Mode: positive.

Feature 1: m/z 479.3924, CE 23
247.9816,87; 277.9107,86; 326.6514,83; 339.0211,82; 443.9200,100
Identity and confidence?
Ion formula C29H52NO4+; adduct and structure open. What was isolated is the M+1 isotope of that ion. The spectrum may be mixed. Elutes at 13.9 min.

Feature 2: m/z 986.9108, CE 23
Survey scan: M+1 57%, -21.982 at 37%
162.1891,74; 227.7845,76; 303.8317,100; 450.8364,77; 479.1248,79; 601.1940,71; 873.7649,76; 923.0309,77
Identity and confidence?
Ion formula probably C63H120NO6+. Much of the strong signal is not assigned to this ion. Elutes at 13.9 min.

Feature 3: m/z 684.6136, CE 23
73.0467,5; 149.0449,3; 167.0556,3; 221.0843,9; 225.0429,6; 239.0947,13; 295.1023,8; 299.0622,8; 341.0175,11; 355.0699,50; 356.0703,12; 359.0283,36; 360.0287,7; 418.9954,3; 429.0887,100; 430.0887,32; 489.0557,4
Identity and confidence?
Likely siloxane background ion. The spectrum may be mixed. Elutes at 13.9 min.

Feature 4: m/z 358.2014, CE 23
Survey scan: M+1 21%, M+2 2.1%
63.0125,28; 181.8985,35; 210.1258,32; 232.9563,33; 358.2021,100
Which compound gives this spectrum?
Ion formula probably C21H28NO4+. Elutes at 14.0 min.

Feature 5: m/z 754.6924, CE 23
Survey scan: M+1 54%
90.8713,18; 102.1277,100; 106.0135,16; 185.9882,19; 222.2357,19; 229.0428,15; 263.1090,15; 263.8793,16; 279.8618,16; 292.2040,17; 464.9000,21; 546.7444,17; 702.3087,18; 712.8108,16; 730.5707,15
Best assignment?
Ion formula probably C46H92NO6+. A better scan would help confirm this. Much of the strong signal is not assigned to this ion. Elutes at 14.0 min.

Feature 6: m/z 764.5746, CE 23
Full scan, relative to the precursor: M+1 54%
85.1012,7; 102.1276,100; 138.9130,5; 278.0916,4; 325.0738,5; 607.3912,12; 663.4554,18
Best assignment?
No confident match or formula. Elutes at 14.0 min.

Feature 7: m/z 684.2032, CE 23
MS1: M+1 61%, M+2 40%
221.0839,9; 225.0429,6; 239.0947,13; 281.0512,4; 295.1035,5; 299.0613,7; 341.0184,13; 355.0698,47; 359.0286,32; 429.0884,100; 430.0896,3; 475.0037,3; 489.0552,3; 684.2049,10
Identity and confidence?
Likely siloxane background ion. Elutes at 14.0 min.

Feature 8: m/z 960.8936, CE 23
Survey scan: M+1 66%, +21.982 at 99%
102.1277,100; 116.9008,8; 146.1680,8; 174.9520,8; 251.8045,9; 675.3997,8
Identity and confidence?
Ion formula C61H118NO6+; adduct and structure open. Likely class: Glycerolipids. A better scan would help confirm this. Elutes at 14.0 min.

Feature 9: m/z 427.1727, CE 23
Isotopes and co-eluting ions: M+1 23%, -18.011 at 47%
78.0446,2; 144.1346,2; 185.0779,2 = C7H14NaO4+; 427.1724,100 = C22H28NaO7+ (precursor)
What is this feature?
Ion formula probably C22H28NaO7+. Elutes at 14.0 min.

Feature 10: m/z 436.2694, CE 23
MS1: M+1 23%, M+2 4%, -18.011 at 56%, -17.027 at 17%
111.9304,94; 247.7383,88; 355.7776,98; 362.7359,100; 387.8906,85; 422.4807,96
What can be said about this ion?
Ion formula probably C24H38NO6+. This ion alone may not settle the call. Much of the strong signal is not assigned to this ion. Elutes at 14.0 min.

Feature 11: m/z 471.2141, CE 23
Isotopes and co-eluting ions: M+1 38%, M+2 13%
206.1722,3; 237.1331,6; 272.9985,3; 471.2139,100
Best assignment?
Ion formula probably C25H36KO6+. Elutes at 14.0 min.

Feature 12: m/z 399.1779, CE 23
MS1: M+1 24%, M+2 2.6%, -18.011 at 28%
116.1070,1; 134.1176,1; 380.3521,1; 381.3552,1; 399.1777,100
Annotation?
Ion formula probably C21H28NaO6+. This ion alone may not settle the call. Elutes at 14.0 min.

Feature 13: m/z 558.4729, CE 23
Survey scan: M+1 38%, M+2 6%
78.8855,18; 89.0598,30; 133.0856,29; 215.2010,24 = C13H27O2+; 331.9936,17; 347.8894,17; 369.3001,71 = C22H41O4+ loss of C10H23NO2; 397.3300,100 = C24H45O4+ loss of C8H19NO2
What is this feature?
Ion formula probably C32H64NO6+. Elutes at 14.0 min.

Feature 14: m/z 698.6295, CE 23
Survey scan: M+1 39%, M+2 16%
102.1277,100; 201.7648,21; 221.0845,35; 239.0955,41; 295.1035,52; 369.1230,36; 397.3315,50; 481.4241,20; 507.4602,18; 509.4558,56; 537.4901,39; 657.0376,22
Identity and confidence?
Ion formula C42H84NO6+; adduct and structure open. Elutes at 14.0 min.

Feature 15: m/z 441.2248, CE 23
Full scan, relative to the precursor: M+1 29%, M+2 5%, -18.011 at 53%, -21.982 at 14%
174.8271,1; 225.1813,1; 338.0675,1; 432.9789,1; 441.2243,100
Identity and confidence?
Ion formula probably C24H34NaO6+. Elutes at 14.0 min.

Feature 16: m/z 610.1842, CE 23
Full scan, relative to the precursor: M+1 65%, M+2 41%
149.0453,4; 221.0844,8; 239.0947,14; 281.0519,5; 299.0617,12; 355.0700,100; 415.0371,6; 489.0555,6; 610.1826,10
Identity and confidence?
Likely siloxane background ion. Elutes at 14.0 min.

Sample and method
Organism or sample type: Homo sapiens
Mass spectrometer: Thermo Orbitrap Exploris 240
Material: cultured fibroblast cells
Time: 24 hours post infection
Treatment: mock infection
Strain: HFF-hTERT fibroblasts
Sample metadata: chromatography: Reversed phase; Phenomenex Kinetex C18 (100 x 2.1mm,2.6um); sample source: Primary human fibroblast cells (HFF)
Data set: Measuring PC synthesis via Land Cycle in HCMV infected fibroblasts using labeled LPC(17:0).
